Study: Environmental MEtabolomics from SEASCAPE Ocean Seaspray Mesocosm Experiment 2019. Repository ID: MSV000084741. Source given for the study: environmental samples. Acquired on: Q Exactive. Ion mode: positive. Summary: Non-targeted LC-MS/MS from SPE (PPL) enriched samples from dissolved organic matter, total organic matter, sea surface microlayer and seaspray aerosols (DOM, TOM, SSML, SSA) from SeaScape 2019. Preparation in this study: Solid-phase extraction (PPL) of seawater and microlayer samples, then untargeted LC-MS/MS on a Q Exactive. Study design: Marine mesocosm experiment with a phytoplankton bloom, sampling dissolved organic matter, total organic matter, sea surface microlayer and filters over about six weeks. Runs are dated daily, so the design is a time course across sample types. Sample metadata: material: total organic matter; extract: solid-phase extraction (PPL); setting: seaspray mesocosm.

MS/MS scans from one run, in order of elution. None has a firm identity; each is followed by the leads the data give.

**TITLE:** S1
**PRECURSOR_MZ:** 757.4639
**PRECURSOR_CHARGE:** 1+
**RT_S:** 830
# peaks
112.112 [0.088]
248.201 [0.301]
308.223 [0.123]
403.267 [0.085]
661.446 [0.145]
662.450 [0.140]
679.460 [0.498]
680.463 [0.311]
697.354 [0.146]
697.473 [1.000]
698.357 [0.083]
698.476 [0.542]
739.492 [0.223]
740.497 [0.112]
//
Best ion formula, uncertain: C42H65N2O10+. A better scan would help confirm this.

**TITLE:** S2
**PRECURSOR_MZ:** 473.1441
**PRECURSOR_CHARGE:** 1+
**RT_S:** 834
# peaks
133.029 [0.036]
149.024 [1.000] = C8H5O3+
175.039 [0.163] = C10H7O3+
193.050 [0.694] = C10H9O4+
219.066 [0.047] = C12H11O4+
263.092 [0.039]
341.066 [0.650] = C18H13O7+
342.070 [0.054]
359.077 [0.476] = C18H15O8+
360.081 [0.042]
385.093 [0.890] = C20H17O8+ loss of C4H8O2
386.096 [0.073]
429.119 [0.457] = C22H21O9+ loss of C2H4O
473.144 [0.160] = C24H25O10+ precursor
//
Tentatively O=C1OCCOCCOC(=O)c2cccc(c2)C(=O)OCCOCCOC(=O)c2cccc1c2 or a related isomer (C24H24O10, [M+H]+). Class: Carboxylic acids and derivatives. Estimated probability 0.52.
Possible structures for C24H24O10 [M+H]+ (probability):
- 0.30 O=C1OCCOCCOC(=O)c2ccc(cc2)C(=O)OCCOCCOC(=O)c2ccc1cc2
- 0.10 O=C1OCCOCCOC(=O)c2cccc(c2)C(=O)OCCOCCOC(=O)c2cccc1c2
- 0.05 O=C1OCCOCCOC(=O)c2ccccc2C(=O)OCCOCCOC(=O)c2ccccc21
- 0.55 something else

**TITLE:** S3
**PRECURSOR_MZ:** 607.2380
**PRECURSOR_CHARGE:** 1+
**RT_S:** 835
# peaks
149.023 [0.589] = C8H5O3+
189.055 [0.335] = C11H9O3+
193.050 [0.554] = C10H9O4+
227.053 [0.391] = C8H12NaO6+
255.085 [1.000] = C10H16NaO6+
256.089 [0.117]
277.068 [0.116] = C12H14NaO6+
295.118 [0.536] = C15H19O6+
296.122 [0.135]
325.126 [0.118] = C14H22NaO7+
353.158 [0.204] = C16H26NaO7+
375.141 [0.347] = C18H24NaO7+
393.153 [0.429] = C20H25O8+
491.154 [0.476] = C22H28NaO11+
//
C28H40NaO13+; most likely C28H40O13 as [M+Na]+. No structure assigned. Estimated probability 0.71.

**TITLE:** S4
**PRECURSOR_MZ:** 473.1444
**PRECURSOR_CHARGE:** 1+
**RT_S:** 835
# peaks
149.023 [1.000] = C8H5O3+
150.027 [0.053]
175.039 [0.179] = C10H7O3+
193.050 [0.717] = C10H9O4+
219.066 [0.048] = C12H11O4+
341.066 [0.666] = C18H13O7+
342.069 [0.052]
359.077 [0.494] = C18H15O8+
360.080 [0.043]
385.092 [0.979] = C20H17O8+ loss of C4H8O2
386.095 [0.097]
429.119 [0.493] = C22H21O9+ loss of C2H4O
430.122 [0.045]
473.143 [0.183] = C24H25O10+ precursor
//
Tentatively O=C1OCCOCCOC(=O)c2cccc(c2)C(=O)OCCOCCOC(=O)c2cccc1c2 or a related isomer (C24H24O10, [M+H]+). Class: Carboxylic acids and derivatives. Estimated probability 0.52.
Possible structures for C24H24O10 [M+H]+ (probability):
- 0.30 O=C1OCCOCCOC(=O)c2ccc(cc2)C(=O)OCCOCCOC(=O)c2ccc1cc2
- 0.10 O=C1OCCOCCOC(=O)c2cccc(c2)C(=O)OCCOCCOC(=O)c2cccc1c2
- 0.05 O=C1OCCOCCOC(=O)c2ccccc2C(=O)OCCOCCOC(=O)c2ccccc21
- 0.55 something else

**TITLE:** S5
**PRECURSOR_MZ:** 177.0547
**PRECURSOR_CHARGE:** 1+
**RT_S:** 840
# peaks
121.028 [0.023]
149.023 [1.000] = C8H5O3+ loss of C2H4
167.034 [0.022]
//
Tentatively Monoethyl phthalate, CCOC(=O)c1ccccc1C(=O)O (C10H10O4, [M+H-H2O]+). Estimated probability 0.63.
Possible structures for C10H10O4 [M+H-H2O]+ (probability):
- 0.63 Monoethyl phthalate, CCOC(=O)c1ccccc1C(=O)O
- 0.37 something else

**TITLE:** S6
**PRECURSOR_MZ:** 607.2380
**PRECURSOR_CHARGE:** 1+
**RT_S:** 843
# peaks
129.052 [0.096] = C4H10NaO3+
149.023 [0.317] = C8H5O3+
189.055 [0.076] = C11H9O3+
193.049 [0.229] = C10H9O4+
227.053 [1.000] = C8H12NaO6+
281.102 [0.149] = C14H17O6+
295.117 [0.067] = C15H19O6+
325.126 [0.449] = C14H22NaO7+
341.067 [0.122]
385.091 [0.157]
393.115 [0.126] = C17H22NaO9+
403.174 [0.178] = C22H27O7+
429.118 [0.132]
491.159 [0.253]
//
Best ion formula, uncertain: C28H40NaO13+. A better scan would help confirm this. Estimated probability 0.69.

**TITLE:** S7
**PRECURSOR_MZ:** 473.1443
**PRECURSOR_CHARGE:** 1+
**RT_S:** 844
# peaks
133.028 [0.036]
149.024 [1.000] = C8H5O3+
175.039 [0.167] = C10H7O3+
193.050 [0.698] = C10H9O4+
219.065 [0.050] = C12H11O4+
263.092 [0.048] = C14H15O5+
341.066 [0.698] = C18H13O7+
342.070 [0.026]
343.082 [0.025]
359.077 [0.495] = C18H15O8+
385.092 [0.886] = C20H17O8+ loss of C4H8O2
386.095 [0.043]
429.119 [0.390] = C22H21O9+ loss of C2H4O
473.143 [0.130] = C24H25O10+ precursor
//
Tentatively O=C1OCCOCCOC(=O)c2cccc(c2)C(=O)OCCOCCOC(=O)c2cccc1c2 or a related isomer (C24H24O10, [M+H]+). Class: Carboxylic acids and derivatives. Estimated probability 0.52.
Possible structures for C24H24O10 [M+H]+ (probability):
- 0.30 O=C1OCCOCCOC(=O)c2ccc(cc2)C(=O)OCCOCCOC(=O)c2ccc1cc2
- 0.10 O=C1OCCOCCOC(=O)c2cccc(c2)C(=O)OCCOCCOC(=O)c2cccc1c2
- 0.05 O=C1OCCOCCOC(=O)c2ccccc2C(=O)OCCOCCOC(=O)c2ccccc21
- 0.55 something else

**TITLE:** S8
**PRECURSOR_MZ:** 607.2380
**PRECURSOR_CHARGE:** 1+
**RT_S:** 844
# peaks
149.023 [0.438] = C8H5O3+
189.056 [0.141]
193.050 [0.319] = C10H9O4+
227.053 [1.000] = C8H12NaO6+
255.086 [0.136] = C12H15O6+
295.118 [0.180] = C15H19O6+
325.126 [0.583] = C14H22NaO7+
341.066 [0.139]
385.092 [0.185]
393.116 [0.158] = C17H22NaO9+
403.174 [0.180] = C22H27O7+
429.119 [0.125]
491.162 [0.262]
607.242 [0.238] = C28H40NaO13+ precursor
//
Best ion formula, uncertain: C28H40NaO13+. A better scan would help confirm this. Estimated probability 0.68.

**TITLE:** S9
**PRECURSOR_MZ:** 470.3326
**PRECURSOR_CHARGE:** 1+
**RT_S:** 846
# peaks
59.049 [0.061] = C3H7O+
73.065 [0.792] = C4H9O+
85.065 [0.033]
86.096 [0.077]
87.044 [0.091] = C4H7O2+
125.000 [0.049]
145.086 [1.000] = C7H13O3+
149.024 [0.038]
163.016 [0.045]
//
C22H48NO9+; most likely C22H44O9 as [M+NH4]+. No structure assigned. Estimated probability 0.89.

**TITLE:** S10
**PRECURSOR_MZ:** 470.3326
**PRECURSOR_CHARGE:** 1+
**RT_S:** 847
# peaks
59.049 [0.062] = C3H7O+
73.065 [0.775] = C4H9O+
86.096 [0.116]
87.044 [0.112] = C4H7O2+
125.001 [0.052]
145.086 [1.000] = C7H13O3+
163.016 [0.067]
//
C22H48NO9+; most likely C22H44O9 as [M+NH4]+. No structure assigned. Estimated probability 0.89.

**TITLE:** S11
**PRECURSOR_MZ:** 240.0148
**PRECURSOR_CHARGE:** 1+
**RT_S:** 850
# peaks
179.994 [0.963] = C8H6NS2+ (piece *CSc1nc2ccccc2s1)
198.005 [0.072] = C8H8NOS2+ loss of C2H2O
207.989 [1.000] = C9H6NOS2+ loss of CH4O
240.015 [0.318] = C10H10NO2S2+ precursor
//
[M+H]+ of C10H9NO2S2, probably methyl 2-(1,3-benzothiazol-2-ylsulfanyl)acetate, COC(=O)CSc1nc2ccccc2s1. Class: Benzothiazoles. Estimated probability 0.80.
Possible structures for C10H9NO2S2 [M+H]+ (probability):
- 0.80 methyl 2-(1,3-benzothiazol-2-ylsulfanyl)acetate, COC(=O)CSc1nc2ccccc2s1
- 0.20 something else

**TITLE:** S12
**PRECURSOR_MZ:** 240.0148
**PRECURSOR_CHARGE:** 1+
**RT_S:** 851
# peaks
179.994 [0.995] = C8H6NS2+ (piece *CSc1nc2ccccc2s1)
180.997 [0.029]
198.005 [0.074] = C8H8NOS2+ loss of C2H2O
207.989 [1.000] = C9H6NOS2+ loss of CH4O
208.992 [0.035]
240.015 [0.299] = C10H10NO2S2+ precursor
//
[M+H]+ of C10H9NO2S2, probably methyl 2-(1,3-benzothiazol-2-ylsulfanyl)acetate, COC(=O)CSc1nc2ccccc2s1. Class: Benzothiazoles. Estimated probability 0.80.
Possible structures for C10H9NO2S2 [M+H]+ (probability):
- 0.80 methyl 2-(1,3-benzothiazol-2-ylsulfanyl)acetate, COC(=O)CSc1nc2ccccc2s1
- 0.20 something else

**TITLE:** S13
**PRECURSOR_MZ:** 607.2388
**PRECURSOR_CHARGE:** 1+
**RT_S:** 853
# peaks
122.072 [0.051]
149.024 [1.000] = C8H5O3+
189.055 [0.536] = C11H9O3+
193.050 [0.926] = C10H9O4+
227.053 [0.257]
233.081 [0.127] = C13H13O4+
255.087 [0.453] = C12H15O6+
281.102 [0.051] = C14H17O6+
295.118 [0.993] = C15H19O6+
296.122 [0.049]
325.126 [0.104]
341.066 [0.230] = C18H13O7+
385.092 [0.153] = C20H17O8+
429.117 [0.058] = C22H21O9+
//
Best ion formula, uncertain: C30H39O13+. Another ion of the same compound would help confirm this. Estimated probability 0.65.

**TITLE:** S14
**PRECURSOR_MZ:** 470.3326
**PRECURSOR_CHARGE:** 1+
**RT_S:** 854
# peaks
59.049 [0.030]
73.065 [0.830] = C4H9O+
87.044 [0.102] = C4H7O2+
135.081 [0.027]
145.086 [1.000] = C7H13O3+
149.023 [0.021]
//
C22H48NO9+; most likely C22H44O9 as [M+NH4]+. No structure assigned. Estimated probability 0.90.

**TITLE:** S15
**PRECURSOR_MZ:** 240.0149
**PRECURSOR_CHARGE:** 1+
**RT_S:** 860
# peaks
179.994 [1.000] = C8H6NS2+ (piece *CSc1nc2ccccc2s1)
180.997 [0.038]
198.005 [0.072] = C8H8NOS2+ loss of C2H2O
207.989 [0.999] = C9H6NOS2+ loss of CH4O
208.992 [0.045]
240.016 [0.294] = C10H10NO2S2+ precursor
//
[M+H]+ of C10H9NO2S2, probably methyl 2-(1,3-benzothiazol-2-ylsulfanyl)acetate, COC(=O)CSc1nc2ccccc2s1. Class: Benzothiazoles. Estimated probability 0.80.
Possible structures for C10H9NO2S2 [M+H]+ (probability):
- 0.80 methyl 2-(1,3-benzothiazol-2-ylsulfanyl)acetate, COC(=O)CSc1nc2ccccc2s1
- 0.20 something else

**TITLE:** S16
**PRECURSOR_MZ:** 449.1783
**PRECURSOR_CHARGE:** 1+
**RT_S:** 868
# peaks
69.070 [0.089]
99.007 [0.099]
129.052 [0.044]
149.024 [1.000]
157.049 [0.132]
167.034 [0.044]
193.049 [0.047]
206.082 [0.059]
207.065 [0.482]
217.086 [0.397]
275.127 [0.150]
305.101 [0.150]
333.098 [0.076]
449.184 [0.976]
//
Fragments with one fitting formula: 99.007 C4H3O3+, 69.070 C5H9+.

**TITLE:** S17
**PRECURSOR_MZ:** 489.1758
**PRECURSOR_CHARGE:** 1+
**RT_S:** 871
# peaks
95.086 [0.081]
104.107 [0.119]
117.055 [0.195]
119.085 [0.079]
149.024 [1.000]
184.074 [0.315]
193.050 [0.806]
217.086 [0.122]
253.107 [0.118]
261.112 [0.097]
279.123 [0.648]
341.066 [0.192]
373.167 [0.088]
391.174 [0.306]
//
Fragments with one fitting formula: 119.085 C9H11+, 117.055 C5H9O3+, 104.107 C5H14NO+, 95.086 C7H11+.

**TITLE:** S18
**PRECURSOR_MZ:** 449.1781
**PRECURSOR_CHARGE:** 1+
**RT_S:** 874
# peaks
59.049 [0.025]
69.070 [0.099] = C5H9+
99.007 [0.093] = C4H3O3+
107.086 [0.025]
149.023 [1.000] = C8H5O3+
157.050 [0.161] = C7H9O4+
189.055 [0.063] = C11H9O3+
207.065 [0.542] = C11H11O4+
217.086 [0.484] = C13H13O3+
235.098 [0.032]
275.128 [0.182] = C16H19O4+
305.098 [0.058]
333.095 [0.175] = C15H18NaO7+
449.177 [0.744] = C21H30NaO9+ precursor
//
C21H30NaO9+; most likely C21H30O9 as [M+Na]+. No structure assigned. Class: Benzene and substituted derivatives. Another ion of the same compound would help confirm this. Estimated probability 0.81.

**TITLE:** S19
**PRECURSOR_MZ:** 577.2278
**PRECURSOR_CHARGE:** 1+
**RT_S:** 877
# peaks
117.056 [0.059] = C5H9O3+
122.072 [0.065]
129.052 [0.085] = C4H10NaO3+
149.024 [0.119] = C8H5O3+
193.050 [0.052] = C10H9O4+
227.053 [1.000] = C8H12NaO6+
255.085 [0.122] = C10H16NaO6+
257.080 [0.067] = C15H13O4+
323.148 [0.075]
325.127 [0.143] = C14H22NaO7+
351.182 [0.094]
461.141 [0.325] = C21H26NaO10+
505.277 [0.109]
505.350 [0.959]
//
C27H38NaO12+; most likely C27H38O12 as [M+Na]+. No structure assigned. A better scan would help confirm this. Estimated probability 0.75.

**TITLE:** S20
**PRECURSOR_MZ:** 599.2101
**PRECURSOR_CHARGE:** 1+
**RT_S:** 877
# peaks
149.024 [0.128] = C8H5O3+
268.272 [0.088]
277.069 [0.500] = C12H14NaO6+
345.132 [0.097]
347.113 [0.164] = C18H19O7+
375.143 [0.239] = C20H23O7+
513.136 [1.000] = C24H26NaO11+ loss of C5H10O
514.154 [0.246]
//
Best ion formula, uncertain: C29H36NaO12+. A better scan would help confirm this. Estimated probability 0.79.

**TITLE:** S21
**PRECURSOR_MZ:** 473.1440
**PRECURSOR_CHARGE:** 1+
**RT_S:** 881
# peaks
133.029 [0.034]
149.023 [1.000] = C8H5O3+
150.026 [0.047]
175.039 [0.132] = C10H7O3+
193.050 [0.708] = C10H9O4+
219.065 [0.047] = C12H11O4+
237.074 [0.044]
263.090 [0.034]
341.066 [0.624] = C18H13O7+
359.076 [0.465] = C18H15O8+
375.141 [0.117]
385.092 [0.842] = C20H17O8+ loss of C4H8O2
429.118 [0.360] = C22H21O9+ loss of C2H4O
473.142 [0.441] = C24H25O10+ precursor
//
Tentatively O=C1OCCOCCOC(=O)c2cccc(c2)C(=O)OCCOCCOC(=O)c2cccc1c2 or a related isomer (C24H24O10, [M+H]+). Class: Carboxylic acids and derivatives. Estimated probability 0.52.
Possible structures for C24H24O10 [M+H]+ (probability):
- 0.30 O=C1OCCOCCOC(=O)c2ccc(cc2)C(=O)OCCOCCOC(=O)c2ccc1cc2
- 0.10 O=C1OCCOCCOC(=O)c2cccc(c2)C(=O)OCCOCCOC(=O)c2cccc1c2
- 0.05 O=C1OCCOCCOC(=O)c2ccccc2C(=O)OCCOCCOC(=O)c2ccccc21
- 0.55 something else

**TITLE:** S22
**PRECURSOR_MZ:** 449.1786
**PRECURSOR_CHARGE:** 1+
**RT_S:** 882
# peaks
69.070 [0.030] = C5H9+
109.101 [0.029]
133.101 [0.027]
135.080 [0.030] = C9H11O+
145.101 [0.025]
149.023 [0.122] = C8H5O3+
149.096 [0.023]
185.132 [0.022]
189.054 [0.029] = C11H9O3+
207.063 [0.046] = C9H12NaO4+
217.085 [0.031] = C13H13O3+
305.101 [0.029]
333.095 [0.719] = C15H18NaO7+
449.178 [1.000] = C21H30NaO9+ precursor
//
C21H30NaO9+; most likely C21H30O9 as [M+Na]+. No structure assigned. Class: Benzene and substituted derivatives. A better scan would help confirm this. Estimated probability 0.81.

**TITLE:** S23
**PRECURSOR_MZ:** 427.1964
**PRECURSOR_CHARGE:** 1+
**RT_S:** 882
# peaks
59.049 [0.122] = C3H7O+
73.065 [0.045] = C4H9O+
145.086 [0.039]
149.023 [1.000] = C8H5O3+
163.039 [0.316] = C9H7O3+
189.055 [0.200] = C11H9O3+
193.050 [0.029]
207.065 [0.556] = C11H11O4+
221.081 [0.231] = C12H13O4+
247.097 [0.044] = C14H15O4+
265.109 [0.037]
311.116 [0.031]
323.149 [0.247] = C17H23O6+
351.145 [0.095]
//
C21H31O9+; most likely C21H30O9 as [M+H]+. No structure assigned. Class: Benzene and substituted derivatives. Estimated probability 0.88.

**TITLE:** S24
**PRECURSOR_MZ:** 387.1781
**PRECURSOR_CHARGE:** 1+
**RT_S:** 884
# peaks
109.064 [0.011] = C7H9O+
123.079 [0.011]
139.073 [0.020] = C6H12NaO2+
151.073 [0.011] = C7H12NaO2+
157.046 [0.013] = C5H10NaO4+
157.084 [0.109] = C6H14NaO3+
177.034 [0.027]
211.093 [0.014] = C9H16NaO4+
255.953 [0.102]
271.095 [0.173] = C14H16NaO4+
314.204 [0.011]
327.159 [0.013] = C20H23O4+ loss of H5NaO2
343.188 [0.038] = C19H28NaO4+ loss of CO2
387.178 [1.000] = C20H28NaO6+ precursor
//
Best ion formula, uncertain: C20H28NaO6+. Estimated probability 0.68.

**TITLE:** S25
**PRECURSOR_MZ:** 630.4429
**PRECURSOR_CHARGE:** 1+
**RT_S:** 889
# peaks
87.044 [0.122] = C4H7O2+
89.060 [1.000] = C4H9O2+
103.039 [0.195] = C4H7O3+
107.071 [0.127] = C4H11O3+
129.091 [0.054] = C7H13O2+
131.070 [0.123] = C6H11O3+
133.086 [0.859] = C6H13O3+
163.148 [0.147] = C12H19+
177.112 [0.147] = C8H17O4+
184.073 [0.073]
225.185 [0.110] = C14H25O2+
//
Tentatively CCCCCCCCCC(=O)OCCOCCOCCOCCOCCOCCOCCOCCOCCOCCO or a related isomer (C30H60O12, [M+NH4]+). Estimated probability 0.51.

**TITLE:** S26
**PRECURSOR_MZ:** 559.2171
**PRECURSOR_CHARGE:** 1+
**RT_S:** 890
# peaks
133.029 [0.051] = C8H5O2+
149.024 [1.000] = C8H5O3+
167.034 [0.020]
171.044 [0.024]
189.055 [0.489] = C11H9O3+
193.050 [0.246] = C10H9O4+
207.065 [0.071] = C11H11O4+
233.081 [0.073] = C13H13O4+
247.097 [0.052] = C14H15O4+
255.087 [0.059] = C12H15O6+
295.117 [0.030]
341.066 [0.299] = C18H13O7+
359.076 [0.028]
385.091 [0.057] = C20H17O8+
//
Best ion formula, uncertain: C29H35O11+. Estimated probability 0.68.

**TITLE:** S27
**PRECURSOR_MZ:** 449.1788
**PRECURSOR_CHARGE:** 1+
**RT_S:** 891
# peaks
69.069 [0.026] = C5H9+
73.064 [0.033] = C4H9O+
107.085 [0.030] = C8H11+
119.085 [0.025] = C9H11+
145.086 [0.028] = C7H13O3+
149.023 [0.111] = C8H5O3+
167.068 [0.054] = C7H12NaO3+
207.064 [0.031] = C9H12NaO4+
221.044 [0.060] = C11H9O5+
293.137 [0.027] = C14H22NaO5+
305.100 [0.464] = C14H18NaO6+
333.094 [0.071] = C15H18NaO7+
431.241 [0.077]
449.179 [1.000] = C21H30NaO9+ precursor
//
C21H30NaO9+; most likely C21H30O9 as [M+Na]+. No structure assigned. Class: Benzene and substituted derivatives. Estimated probability 0.84.

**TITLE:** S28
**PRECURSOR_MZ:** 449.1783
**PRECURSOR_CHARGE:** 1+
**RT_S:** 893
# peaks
73.065 [0.046] = C4H9O+
79.054 [0.038] = C6H7+
95.086 [0.037] = C7H11+
109.102 [0.039] = C8H13+
121.102 [0.048] = C9H13+
133.102 [0.038] = C10H13+
135.117 [0.038] = C10H15+
149.023 [0.136] = C8H5O3+
167.069 [0.052] = C7H12NaO3+
221.045 [0.075] = C11H9O5+
305.099 [0.536] = C14H18NaO6+
333.095 [0.085] = C15H18NaO7+
431.241 [0.193]
449.179 [1.000] = C21H30NaO9+ precursor
//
Best ion formula, uncertain: C21H30NaO9+. Estimated probability 0.51.

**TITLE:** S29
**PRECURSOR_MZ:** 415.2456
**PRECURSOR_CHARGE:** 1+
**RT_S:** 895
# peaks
55.054 [0.144] = C4H7+
57.070 [0.177] = C4H9+
71.049 [0.098] = C4H7O+
73.065 [0.078] = C4H9O+
81.070 [0.068] = C6H9+
83.085 [0.210] = C6H11+
98.984 [0.416] = H4O4P+
101.096 [0.288] = C6H13O+
125.000 [0.246] = C2H6O4P+
143.011 [1.000] = C2H8O5P+
155.010 [0.095] = C3H8O5P+
197.058 [0.102] = C6H14O5P+
199.073 [0.439] = C6H16O5P+
243.099 [0.341] = C8H20O6P+
//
C18H40O8P+; most likely C18H39O8P as [M+H]+. No structure assigned. Class: Organic phosphoric acids and derivatives. Estimated probability 0.99.
Possible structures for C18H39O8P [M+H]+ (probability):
- 0.30 bis(2-butoxyethyl) 2-(3-hydroxybutoxy)ethyl phosphate, CCCCOCCOP(=O)(OCCOCCCC)OCCOCCC(C)O
- 0.06 bis(2-butoxyethyl) 2-(2-hydroxybutoxy)ethyl phosphate, CCCCOCCOP(=O)(OCCOCCCC)OCCOCC(O)CC (in silico)
- 0.05 bis(2-butoxyethyl) 2-(4-hydroxybutoxy)ethyl phosphate, CCCCOCCOP(=O)(OCCOCCCC)OCCOCCCCO
- 0.05 bis(2-butoxyethyl) 2-(1-hydroxybutoxy)ethyl phosphate, CCCCOCCOP(=O)(OCCOCCCC)OCCOC(O)CCC
- 0.54 something else
